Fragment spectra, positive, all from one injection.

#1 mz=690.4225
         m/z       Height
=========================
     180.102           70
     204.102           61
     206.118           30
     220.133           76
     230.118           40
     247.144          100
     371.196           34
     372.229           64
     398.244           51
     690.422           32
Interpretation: No annotation. RT = 4.4 min

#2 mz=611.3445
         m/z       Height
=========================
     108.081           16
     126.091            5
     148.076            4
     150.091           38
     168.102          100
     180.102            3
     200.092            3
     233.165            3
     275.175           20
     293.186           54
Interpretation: Tentative composition C33H47N4O7+. RT = 4.5 min.
Peak assignments: 293.186 C16H25N2O3+; 275.175 C16H23N2O2+; 168.102 C9H14NO2+; 150.091 C9H12NO+; 126.091 C7H12NO+; 108.081 C7H10N+

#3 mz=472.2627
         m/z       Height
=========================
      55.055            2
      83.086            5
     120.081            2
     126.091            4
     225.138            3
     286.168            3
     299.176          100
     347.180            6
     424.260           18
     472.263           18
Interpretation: Tentative composition C24H39O9+. The selected precursor is its M+1 isotope peak. RT = 4.4 min

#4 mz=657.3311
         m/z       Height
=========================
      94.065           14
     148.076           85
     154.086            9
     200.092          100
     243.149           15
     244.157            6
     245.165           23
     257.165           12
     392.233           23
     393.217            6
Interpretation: Fragments with one fitting formula: 154.086 C8H12NO2+, 94.065 C6H8N+. RT = 4.5 min

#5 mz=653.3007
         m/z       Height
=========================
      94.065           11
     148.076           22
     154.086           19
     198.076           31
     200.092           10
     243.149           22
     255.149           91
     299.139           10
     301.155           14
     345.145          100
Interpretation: Fragments with one fitting formula: 154.086 C8H12NO2+, 94.065 C6H8N+. RT = 4.3 min

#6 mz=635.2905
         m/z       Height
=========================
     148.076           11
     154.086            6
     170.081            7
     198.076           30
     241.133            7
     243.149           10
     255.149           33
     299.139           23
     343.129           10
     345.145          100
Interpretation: Fragments with one fitting formula: 170.081 C8H12NO3+, 154.086 C8H12NO2+. RT = 4.5 min

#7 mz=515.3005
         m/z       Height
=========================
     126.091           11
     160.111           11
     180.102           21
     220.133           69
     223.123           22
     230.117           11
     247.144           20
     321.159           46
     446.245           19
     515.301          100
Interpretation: Ion formula C30H43O7+; adduct and structure open. This scan alone may not settle the call. Much of the strong signal is not assigned to this ion. RT = 4.4 min

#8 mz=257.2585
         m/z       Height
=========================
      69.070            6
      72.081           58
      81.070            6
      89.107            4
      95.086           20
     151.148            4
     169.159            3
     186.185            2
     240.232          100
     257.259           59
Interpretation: Tentatively the lipid FA 11:0 amide of putrescine (C15H32N2O, [M+H]+). RT = 4.4 min.
Peak assignments: 257.259 C15H33N2O+ (precursor); 240.232 C15H30NO+ (NH3 lost); 95.086 C7H11+; 81.070 C6H9+; 72.081 C4H10N+; 69.070 C5H9+

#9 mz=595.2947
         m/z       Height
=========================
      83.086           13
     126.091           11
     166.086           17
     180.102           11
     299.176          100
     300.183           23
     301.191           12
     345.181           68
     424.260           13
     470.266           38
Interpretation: Candidate ion formulas, none certain: C32H43N4O5S+ (97% of fragment height). Fragments with one fitting formula: 166.086 C9H12NO2+, 126.091 C7H12NO+, 83.086 C6H11+. RT = 4.4 min

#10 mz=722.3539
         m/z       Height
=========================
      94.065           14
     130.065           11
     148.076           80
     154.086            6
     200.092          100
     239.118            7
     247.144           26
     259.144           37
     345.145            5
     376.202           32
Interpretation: Fragments with one fitting formula: 154.086 C8H12NO2+, 130.065 C9H8N+, 94.065 C6H8N+. RT = 4.4 min

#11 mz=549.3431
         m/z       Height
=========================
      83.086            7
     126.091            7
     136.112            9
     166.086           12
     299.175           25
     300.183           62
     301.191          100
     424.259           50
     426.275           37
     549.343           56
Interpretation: C32H45N4O4+; most likely C32H44N4O4 as [M+H]+. No structure assigned. Likely class: Tetrapyrroles and derivatives. RT = 4.3 min.
Peak assignments: 549.343 C32H45N4O4+ (precursor); 426.275 C25H36N3O3+; 424.259 C25H34N3O3+; 301.191 C18H25N2O2+; 300.183 C18H24N2O2+•; 299.175 C18H23N2O2+; 166.086 C9H12NO2+; 136.112 C9H14N+; 126.091 C7H12NO+; 83.086 C6H11+

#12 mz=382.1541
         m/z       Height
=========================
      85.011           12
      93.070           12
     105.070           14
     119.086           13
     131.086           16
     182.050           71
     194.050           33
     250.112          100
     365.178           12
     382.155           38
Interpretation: C16H24N5O4S+; most likely C16H23N5O4S as [M+H]+. No structure assigned. RT = 4.3 min.
Possible structures for C16H23N5O4S [M+H]+ (probability): CSc1nc(NCC=C(C)C)c2ncn(C3OC(CO)C(O)C3O)c2n1, p=0.49; C=C(C)CCNc1nc(SC)nc2c1ncn2C1OC(CO)C(O)C1O, p=0.05; CSc1nc2c(NCC=C(C)C)ncnc2n1C1OC(CO)C(O)C1O, p=0.04; other, p=0.42
Peak assignments: 382.155 C16H24N5O4S+ (precursor); 250.112 C11H16N5S+; 194.050 C7H8N5S+; 182.050 C6H8N5S+; 131.086 C10H11+; 119.086 C9H11+; 105.070 C8H9+; 93.070 C7H9+; 85.011 C4H5S+

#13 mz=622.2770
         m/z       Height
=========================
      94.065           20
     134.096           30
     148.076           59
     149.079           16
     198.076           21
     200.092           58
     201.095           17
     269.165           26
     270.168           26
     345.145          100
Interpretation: Fragments with one fitting formula: 134.096 C9H12N+, 94.065 C6H8N+. RT = 4.3 min

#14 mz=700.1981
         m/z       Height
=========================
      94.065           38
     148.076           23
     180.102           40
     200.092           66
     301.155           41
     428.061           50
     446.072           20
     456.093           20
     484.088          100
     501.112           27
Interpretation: Fragments with one fitting formula: 94.065 C6H8N+. RT = 4.3 min

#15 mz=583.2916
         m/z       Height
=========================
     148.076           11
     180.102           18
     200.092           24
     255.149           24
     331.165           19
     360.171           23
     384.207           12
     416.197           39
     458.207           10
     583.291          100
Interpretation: Tentative composition C34H39N4O5+. RT = 4.3 min.
Peak assignments: 583.291 C34H39N4O5+ (precursor); 458.207 C27H28N3O4+; 416.197 C25H26N3O3+; 384.207 C25H26N3O+; 360.171 C22H22N3O2+; 331.165 C18H23N2O4+; 255.149 C16H19N2O+; 200.092 C9H14NO4+; 180.102 C10H14NO2+; 148.076 C9H10NO+

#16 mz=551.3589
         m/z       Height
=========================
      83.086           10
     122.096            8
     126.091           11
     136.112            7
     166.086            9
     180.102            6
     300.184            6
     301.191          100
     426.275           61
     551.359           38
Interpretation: Tentative composition C32H47N4O4+. RT = 4.4 min.
Peak assignments: 551.359 C32H47N4O4+ (precursor); 426.275 C25H36N3O3+; 301.191 C18H25N2O2+; 180.102 C10H14NO2+; 166.086 C9H12NO2+; 136.112 C9H14N+; 126.091 C7H12NO+; 122.096 C8H12N+; 83.086 C6H11+

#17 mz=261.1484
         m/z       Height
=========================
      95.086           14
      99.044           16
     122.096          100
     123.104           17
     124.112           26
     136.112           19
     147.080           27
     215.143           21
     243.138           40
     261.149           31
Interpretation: Ion formula C16H21O3+; adduct and structure open. This scan alone may not settle the call. RT = 4.3 min

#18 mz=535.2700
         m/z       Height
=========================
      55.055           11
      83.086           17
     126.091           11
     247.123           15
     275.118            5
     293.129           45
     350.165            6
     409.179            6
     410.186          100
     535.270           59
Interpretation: Tentative composition C33H35N4O3+. RT = 4.3 min.
Peak assignments: 535.270 C33H35N4O3+ (precursor); 410.186 C26H24N3O2+; 350.165 C24H20N3+; 293.129 C18H17N2O2+; 275.118 C18H15N2O+; 247.123 C17H15N2+; 126.091 C7H12NO+; 83.086 C6H11+; 55.055 C4H7+

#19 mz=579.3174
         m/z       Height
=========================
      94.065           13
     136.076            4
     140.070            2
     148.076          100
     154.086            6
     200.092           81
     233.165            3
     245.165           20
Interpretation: Candidate ion formulas, none certain: C32H43N4O6+ (95% of fragment height). Fragments with one fitting formula: 154.086 C8H12NO2+, 94.065 C6H8N+. RT = 4.3 min

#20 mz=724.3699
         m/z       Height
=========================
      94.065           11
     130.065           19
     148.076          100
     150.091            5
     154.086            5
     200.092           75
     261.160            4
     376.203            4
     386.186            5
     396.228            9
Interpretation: Tentative composition C41H50N5O7+. RT = 4.4 min.
Peak assignments: 396.228 C23H30N3O3+; 386.186 C24H24N3O2+; 200.092 C9H14NO4+; 154.086 C8H12NO2+; 150.091 C9H12NO+; 148.076 C9H10NO+; 130.065 C9H8N+; 94.065 C6H8N+

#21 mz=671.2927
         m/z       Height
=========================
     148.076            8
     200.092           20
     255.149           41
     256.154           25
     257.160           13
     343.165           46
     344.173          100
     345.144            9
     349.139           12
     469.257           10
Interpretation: Candidate ion formulas, none certain: C33H43N4O11+ (97% of fragment height). RT = 4.4 min

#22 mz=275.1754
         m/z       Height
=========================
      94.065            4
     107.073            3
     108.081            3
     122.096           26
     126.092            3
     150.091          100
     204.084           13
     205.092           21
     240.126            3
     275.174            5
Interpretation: Tentative composition C16H23N2O2+. This scan alone may not settle the call. RT = 4.4 min.
Peak assignments: 275.174 C16H23N2O2+ (precursor); 150.091 C9H12NO+; 122.096 C8H12N+

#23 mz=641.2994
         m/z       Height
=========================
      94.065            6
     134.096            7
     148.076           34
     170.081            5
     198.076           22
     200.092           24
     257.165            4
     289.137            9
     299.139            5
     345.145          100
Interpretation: Fragments with one fitting formula: 134.096 C9H12N+, 94.065 C6H8N+. RT = 4.3 min

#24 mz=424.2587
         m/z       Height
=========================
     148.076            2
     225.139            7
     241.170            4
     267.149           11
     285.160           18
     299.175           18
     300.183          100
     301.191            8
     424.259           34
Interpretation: Candidate ion formulas, none certain: C25H34N3O3+ (97% of fragment height). RT = 4.3 min

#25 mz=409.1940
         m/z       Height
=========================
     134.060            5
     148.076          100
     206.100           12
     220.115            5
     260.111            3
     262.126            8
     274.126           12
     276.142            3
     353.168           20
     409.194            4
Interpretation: Candidate ion formulas, none certain: C24H29N2O2S+ (87% of fragment height). RT = 4.5 min

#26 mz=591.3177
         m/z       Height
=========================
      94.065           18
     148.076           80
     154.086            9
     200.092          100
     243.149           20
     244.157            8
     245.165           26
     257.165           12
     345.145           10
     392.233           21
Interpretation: C33H43N4O6+; most likely C33H42N4O6 as [M+H]+. No structure assigned. Likely class: Tetrapyrroles and derivatives. RT = 4.5 min.
Peak assignments: 392.233 C24H30N3O2+; 345.145 C18H21N2O5+; 257.165 C16H21N2O+; 245.165 C15H21N2O+; 243.149 C15H19N2O+; 200.092 C9H14NO4+; 154.086 C8H12NO2+; 148.076 C9H10NO+; 94.065 C6H8N+

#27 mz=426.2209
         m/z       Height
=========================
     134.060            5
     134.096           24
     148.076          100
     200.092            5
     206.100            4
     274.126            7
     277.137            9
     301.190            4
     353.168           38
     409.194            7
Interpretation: Tentative composition C24H32N3O2S+. RT = 4.5 min.
Peak assignments: 409.194 C24H29N2O2S+ (NH3 lost); 353.168 C21H25N2OS+ (C3H7NO lost); 301.190 C18H25N2O2+; 277.137 C15H21N2OS+; 274.126 C16H20NOS+; 206.100 C12H16NS+; 148.076 C9H10NO+; 134.096 C9H12N+; 134.060 C8H8NO+

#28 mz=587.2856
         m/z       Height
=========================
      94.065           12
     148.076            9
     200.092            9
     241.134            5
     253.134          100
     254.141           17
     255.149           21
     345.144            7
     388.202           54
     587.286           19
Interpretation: C33H39N4O6+; most likely C33H38N4O6 as [M+H]+. No structure assigned. Likely class: Tetrapyrroles and derivatives. RT = 4.4 min.
Peak assignments: 587.286 C33H39N4O6+ (precursor); 388.202 C24H26N3O2+; 345.144 C18H21N2O5+; 255.149 C16H19N2O+; 254.141 C16H18N2O+•; 253.134 C16H17N2O+; 241.134 C15H17N2O+; 200.092 C9H14NO4+; 148.076 C9H10NO+; 94.065 C6H8N+

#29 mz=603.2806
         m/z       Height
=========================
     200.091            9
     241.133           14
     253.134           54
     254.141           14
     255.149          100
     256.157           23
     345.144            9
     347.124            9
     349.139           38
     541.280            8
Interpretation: Candidate ion formulas, none certain: C33H39N4O7+ (100% of fragment height). RT = 4.5 min

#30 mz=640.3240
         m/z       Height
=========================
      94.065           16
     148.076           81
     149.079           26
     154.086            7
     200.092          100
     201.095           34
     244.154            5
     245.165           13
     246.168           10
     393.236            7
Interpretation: Tentatively the lipid PC 22:4;O2 (C30H52NO10P, [M+Na]+). This scan alone may not settle the call. RT = 4.5 min.
Peak assignments: 244.154 C12H22NO4+; 200.092 C9H14NO4+; 154.086 C8H12NO2+; 148.076 C9H10NO+; 94.065 C6H8N+

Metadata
Source given for the study: environmental samples
MS platform: Q Exactive
Method: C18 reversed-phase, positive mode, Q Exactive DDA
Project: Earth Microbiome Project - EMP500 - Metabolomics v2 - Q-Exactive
